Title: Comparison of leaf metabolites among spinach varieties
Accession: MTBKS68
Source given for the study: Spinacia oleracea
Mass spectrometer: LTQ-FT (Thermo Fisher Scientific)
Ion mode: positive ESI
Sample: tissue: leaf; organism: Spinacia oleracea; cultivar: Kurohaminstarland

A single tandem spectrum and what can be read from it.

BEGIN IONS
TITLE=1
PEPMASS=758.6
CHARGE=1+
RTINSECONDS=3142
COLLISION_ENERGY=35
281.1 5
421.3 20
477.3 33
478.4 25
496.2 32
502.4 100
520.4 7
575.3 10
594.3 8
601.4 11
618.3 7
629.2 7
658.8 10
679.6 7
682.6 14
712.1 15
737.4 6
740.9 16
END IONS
Best ion formula, uncertain: C42H81NO8P+. This spectrum alone may not be enough to confirm it. Confidence 0.76.
